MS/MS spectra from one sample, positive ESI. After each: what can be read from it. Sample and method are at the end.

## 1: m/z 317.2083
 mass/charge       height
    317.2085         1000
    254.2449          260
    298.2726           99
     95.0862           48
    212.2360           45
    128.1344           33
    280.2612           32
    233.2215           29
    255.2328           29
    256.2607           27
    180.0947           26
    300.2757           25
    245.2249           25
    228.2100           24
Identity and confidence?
Composition C18H30NaO3+; not identified further. Another ion of the same compound would help confirm this. It comes off at 4.8 min.

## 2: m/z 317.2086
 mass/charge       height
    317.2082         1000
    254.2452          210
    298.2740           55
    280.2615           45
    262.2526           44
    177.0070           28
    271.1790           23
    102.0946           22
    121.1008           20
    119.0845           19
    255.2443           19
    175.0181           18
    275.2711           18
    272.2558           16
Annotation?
Composition C18H30NaO3+; not identified further. Another ion of the same compound would help confirm this. It comes off at 4.8 min.

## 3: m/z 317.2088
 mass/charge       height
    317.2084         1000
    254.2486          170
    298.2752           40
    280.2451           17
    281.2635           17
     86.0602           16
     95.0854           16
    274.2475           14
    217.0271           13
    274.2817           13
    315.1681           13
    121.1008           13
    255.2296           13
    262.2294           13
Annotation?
Composition C18H30NaO3+; not identified further. Another ion of the same compound would help confirm this. It comes off at 4.8 min.

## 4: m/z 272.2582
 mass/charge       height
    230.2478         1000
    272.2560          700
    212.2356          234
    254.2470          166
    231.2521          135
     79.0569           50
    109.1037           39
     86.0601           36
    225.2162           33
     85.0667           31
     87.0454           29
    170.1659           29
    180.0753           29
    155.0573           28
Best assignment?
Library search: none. Ranked ion formulas (unconfirmed): C16H34NO2+ 0.89. Top candidate: [M+H]+ of C16H33NO2. Precursor loses H2O to 254.2470, C2H2O to 230.2478. It comes off at 4.8 min.

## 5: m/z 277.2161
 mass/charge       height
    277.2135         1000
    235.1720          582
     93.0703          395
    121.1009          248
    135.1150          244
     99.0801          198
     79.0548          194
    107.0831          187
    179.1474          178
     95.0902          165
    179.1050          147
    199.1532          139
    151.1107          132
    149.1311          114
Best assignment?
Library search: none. No formula scored well. Fragments with one fitting formula: 121.1009 C9H13+, 99.0801 C6H11O+, 93.0703 C7H9+. It comes off at 4.8 min.

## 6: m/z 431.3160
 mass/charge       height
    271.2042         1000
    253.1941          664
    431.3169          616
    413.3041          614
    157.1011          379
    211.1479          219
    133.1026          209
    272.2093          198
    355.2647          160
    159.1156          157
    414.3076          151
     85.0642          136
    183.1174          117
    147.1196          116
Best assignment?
Fragment formulas: 413.3041 C27H41O3+, 253.1941 C19H25+, 211.1479 C16H19+, 157.1011 C12H13+. C27H43O4+; most likely C27H42O4 as [M+H]+. No structure assigned. Likely class: Steroids and steroid derivatives. Confidence 0.96. It comes off at 4.8 min.

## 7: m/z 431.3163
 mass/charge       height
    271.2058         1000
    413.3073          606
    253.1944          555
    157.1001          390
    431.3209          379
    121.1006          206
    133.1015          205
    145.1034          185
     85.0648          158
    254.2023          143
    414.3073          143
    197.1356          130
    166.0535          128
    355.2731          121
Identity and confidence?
C27H43O4+; most likely C27H42O4 as [M+H]+. No structure assigned. This scan alone may not settle the call. Confidence 0.92. It comes off at 4.9 min.

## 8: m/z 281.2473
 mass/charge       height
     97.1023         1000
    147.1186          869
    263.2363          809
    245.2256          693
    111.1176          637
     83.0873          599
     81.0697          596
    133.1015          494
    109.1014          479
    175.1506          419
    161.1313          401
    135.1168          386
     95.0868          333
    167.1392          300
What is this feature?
Composition C18H33O2+; not identified further. It comes off at 4.9 min.

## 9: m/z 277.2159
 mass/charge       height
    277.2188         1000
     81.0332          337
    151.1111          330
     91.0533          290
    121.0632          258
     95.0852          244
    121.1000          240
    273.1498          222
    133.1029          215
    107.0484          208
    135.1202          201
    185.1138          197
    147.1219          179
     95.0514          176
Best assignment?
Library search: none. No formula scored well. Fragments with one fitting formula: 95.0852 C7H11+, 81.0332 C5H5O+. It comes off at 4.9 min.

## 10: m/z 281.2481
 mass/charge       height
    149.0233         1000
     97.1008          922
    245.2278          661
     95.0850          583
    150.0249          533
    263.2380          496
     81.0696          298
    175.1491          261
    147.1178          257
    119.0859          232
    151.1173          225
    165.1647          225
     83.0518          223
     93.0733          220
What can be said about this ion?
Composition C18H33O2+; not identified further. It comes off at 5.0 min.

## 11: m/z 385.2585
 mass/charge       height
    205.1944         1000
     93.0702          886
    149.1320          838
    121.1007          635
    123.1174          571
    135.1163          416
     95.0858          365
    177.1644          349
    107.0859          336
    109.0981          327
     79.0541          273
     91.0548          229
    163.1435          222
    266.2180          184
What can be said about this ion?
C21H37O6+; most likely C21H36O6 as [M+H]+. No structure assigned. Confidence 0.84. It comes off at 5.0 min.
Structure candidates for C21H36O6 [M+H]+, most likely first: Mannonerolidol, C=CC(C)(CCC=C(C)CCC=C(C)C)OC1OC(CO)C(O)C(O)C1O, p=7%; CC(C)=CCCC(C)=CCCC(C)=CCOC1OC(C(O)CO)C(O)C1O, p=4%; CC(C)=CCCC(C)=CCCC(C)=CCOC1C(O)C(O)OC(CO)C1O, p=3%; other, p=86%

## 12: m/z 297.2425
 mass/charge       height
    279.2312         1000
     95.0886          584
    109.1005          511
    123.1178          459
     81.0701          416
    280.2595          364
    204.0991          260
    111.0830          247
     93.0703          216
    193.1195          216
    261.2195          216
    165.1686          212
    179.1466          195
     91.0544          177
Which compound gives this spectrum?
Fragments: 279.2312 C18H31O2+, 109.1005 C8H13+. Composition C18H33O3+; not identified further. Some main peaks are unassigned, so the spectrum may be mixed. It comes off at 5.1 min.

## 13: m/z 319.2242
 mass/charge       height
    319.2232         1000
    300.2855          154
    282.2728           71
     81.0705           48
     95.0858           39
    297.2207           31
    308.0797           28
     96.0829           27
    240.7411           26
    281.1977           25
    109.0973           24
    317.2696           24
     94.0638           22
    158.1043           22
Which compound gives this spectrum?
Composition C18H32NaO3+; not identified further. Another ion of the same compound would help confirm this. It comes off at 5.2 min.

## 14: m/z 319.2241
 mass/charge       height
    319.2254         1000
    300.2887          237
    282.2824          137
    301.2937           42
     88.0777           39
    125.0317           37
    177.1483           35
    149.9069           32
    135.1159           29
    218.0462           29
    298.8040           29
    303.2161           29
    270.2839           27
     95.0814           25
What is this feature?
Composition C18H32NaO3+; not identified further. Another ion of the same compound would help confirm this. It comes off at 5.2 min.

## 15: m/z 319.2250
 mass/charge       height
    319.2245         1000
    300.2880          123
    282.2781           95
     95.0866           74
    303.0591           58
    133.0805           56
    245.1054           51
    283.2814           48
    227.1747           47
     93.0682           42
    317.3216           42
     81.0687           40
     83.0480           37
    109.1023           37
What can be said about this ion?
Composition C18H32NaO3+; not identified further. Another ion of the same compound would help confirm this. It comes off at 5.2 min.

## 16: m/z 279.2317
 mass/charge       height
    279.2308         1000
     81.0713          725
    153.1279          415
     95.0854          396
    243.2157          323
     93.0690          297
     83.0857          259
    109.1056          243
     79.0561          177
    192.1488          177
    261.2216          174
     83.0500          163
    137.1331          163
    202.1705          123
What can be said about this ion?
Composition C18H31O2+; not identified further. It comes off at 5.2 min.

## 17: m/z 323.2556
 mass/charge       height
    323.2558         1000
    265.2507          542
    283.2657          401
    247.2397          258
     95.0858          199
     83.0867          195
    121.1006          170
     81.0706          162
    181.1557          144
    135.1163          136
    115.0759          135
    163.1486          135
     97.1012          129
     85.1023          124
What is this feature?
Ion formula probably C18H36NaO3+. Confidence 0.85. It comes off at 5.3 min.

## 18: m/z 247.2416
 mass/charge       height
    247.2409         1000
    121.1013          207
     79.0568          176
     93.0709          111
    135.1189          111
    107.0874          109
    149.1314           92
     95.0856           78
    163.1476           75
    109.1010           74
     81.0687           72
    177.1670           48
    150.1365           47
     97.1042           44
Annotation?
Composition C18H31+; not identified further. This scan alone may not settle the call. It comes off at 5.3 min.

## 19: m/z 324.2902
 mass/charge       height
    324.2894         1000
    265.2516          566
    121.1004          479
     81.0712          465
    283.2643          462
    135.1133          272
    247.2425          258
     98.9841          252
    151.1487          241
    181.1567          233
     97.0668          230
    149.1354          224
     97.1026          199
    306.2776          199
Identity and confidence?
Composition C20H38NO2+; not identified further. It comes off at 5.4 min.

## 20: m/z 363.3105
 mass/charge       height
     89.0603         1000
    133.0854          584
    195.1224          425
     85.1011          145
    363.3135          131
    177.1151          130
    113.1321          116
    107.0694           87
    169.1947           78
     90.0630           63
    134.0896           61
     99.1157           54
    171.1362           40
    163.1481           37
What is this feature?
[M+H]+ of C20H42O5; a weak lead is 3,6,9,12-Tetraoxatetracosan-1-ol, CCCCCCCCCCCCOCCOCCOCCOCCO or something close to it. Confidence 0.56. It comes off at 5.4 min.
Structure candidates for C20H42O5 [M+H]+, most likely first: 3,6,9,12-Tetraoxatetracosan-1-ol, CCCCCCCCCCCCOCCOCCOCCOCCO, p=40%; other, p=60%

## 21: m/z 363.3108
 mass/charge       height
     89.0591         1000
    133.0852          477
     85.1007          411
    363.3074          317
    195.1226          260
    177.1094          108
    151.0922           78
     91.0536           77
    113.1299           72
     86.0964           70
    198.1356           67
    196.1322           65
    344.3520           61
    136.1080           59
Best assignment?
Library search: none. No formula scored well. Fragments with one fitting formula: 91.0536 C7H7+, 89.0591 C4H9O2+, 86.0964 C5H12N+, 85.1007 C6H13+. Often a marker: 89.0591 (polyethylene glycol unit); isomers are possible. It comes off at 5.4 min.

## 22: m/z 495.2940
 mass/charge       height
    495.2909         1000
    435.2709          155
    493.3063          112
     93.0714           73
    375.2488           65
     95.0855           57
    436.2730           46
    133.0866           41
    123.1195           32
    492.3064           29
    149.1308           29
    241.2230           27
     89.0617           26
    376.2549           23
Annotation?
Ion formula probably C25H44NaO8+. This scan alone may not settle the call. It comes off at 5.4 min.

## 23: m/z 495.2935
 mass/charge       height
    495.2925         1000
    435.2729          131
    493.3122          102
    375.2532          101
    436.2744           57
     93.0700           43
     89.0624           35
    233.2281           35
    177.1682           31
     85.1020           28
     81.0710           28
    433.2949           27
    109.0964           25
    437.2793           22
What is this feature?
Fragments: 375.2532 C23H35O4+, 93.0700 C7H9+. Ion formula probably C25H44NaO8+. It comes off at 5.4 min.

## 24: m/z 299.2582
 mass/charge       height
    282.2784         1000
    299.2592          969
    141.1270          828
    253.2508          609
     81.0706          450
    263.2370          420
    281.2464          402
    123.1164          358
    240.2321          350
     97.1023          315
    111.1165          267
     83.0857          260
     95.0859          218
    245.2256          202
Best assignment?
C18H35O3+; most likely C18H34O3 as [M+H]+. No structure assigned. Confidence 0.92. It comes off at 5.4 min.
Structure candidates for C18H34O3 [M+H]+, most likely first: FA 18:1+1O, CCCCCCCCC1OC1CCCCCCCC(=O)O, p=8%; 10-Oxooctadecanoic acid, CCCCCCCCC(=O)CCCCCCCCC(=O)O, p=5%; other, p=87%

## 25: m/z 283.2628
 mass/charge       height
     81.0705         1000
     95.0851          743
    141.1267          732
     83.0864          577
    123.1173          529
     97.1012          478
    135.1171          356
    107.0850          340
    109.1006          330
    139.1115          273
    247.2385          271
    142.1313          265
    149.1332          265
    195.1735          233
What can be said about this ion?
Probably FA 18:1, C18H34O2, as [M+H]+. Confidence 0.74. It comes off at 5.5 min.

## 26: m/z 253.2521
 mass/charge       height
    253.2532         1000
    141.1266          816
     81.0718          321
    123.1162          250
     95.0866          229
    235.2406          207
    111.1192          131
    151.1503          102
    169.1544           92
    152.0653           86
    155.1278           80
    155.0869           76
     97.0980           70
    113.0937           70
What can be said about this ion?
Ion formula probably C17H33O+. This scan alone may not settle the call. It comes off at 5.5 min.

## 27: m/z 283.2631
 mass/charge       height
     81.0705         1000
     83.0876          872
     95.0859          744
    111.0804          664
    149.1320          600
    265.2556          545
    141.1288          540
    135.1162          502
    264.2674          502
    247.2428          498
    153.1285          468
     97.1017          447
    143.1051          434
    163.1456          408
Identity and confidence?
Composition C18H35O2+; not identified further. It comes off at 5.6 min.

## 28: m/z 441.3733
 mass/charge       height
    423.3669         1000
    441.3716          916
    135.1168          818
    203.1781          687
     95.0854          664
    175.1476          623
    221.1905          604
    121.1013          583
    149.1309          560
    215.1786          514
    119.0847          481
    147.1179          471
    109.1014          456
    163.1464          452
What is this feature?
Main product ions: 221.1905 C15H25O+, 175.1476 C13H19+, 135.1168 C10H15+, 95.0854 C7H11+. Composition C30H49O2+; not identified further. It comes off at 5.6 min.

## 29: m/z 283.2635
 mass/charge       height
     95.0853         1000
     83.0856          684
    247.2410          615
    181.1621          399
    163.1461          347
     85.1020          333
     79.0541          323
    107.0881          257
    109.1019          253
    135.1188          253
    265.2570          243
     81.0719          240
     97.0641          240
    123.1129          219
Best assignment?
Assigned ions: 247.2410 C18H31+, 109.1019 C8H13+, 95.0853 C7H11+, 85.1020 C6H13+, 83.0856 C6H11+, 79.0541 C6H7+. Composition C18H35O2+; not identified further. It comes off at 5.6 min.

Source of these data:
Organism: Homo sapiens
MS platform: maXis
Study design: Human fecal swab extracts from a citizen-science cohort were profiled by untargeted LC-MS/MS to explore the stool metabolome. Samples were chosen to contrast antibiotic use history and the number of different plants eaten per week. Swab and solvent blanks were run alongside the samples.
Extract: 90% ethanol
Material: feces (swab extract)
Data set: AMG 500 09202016
Tags: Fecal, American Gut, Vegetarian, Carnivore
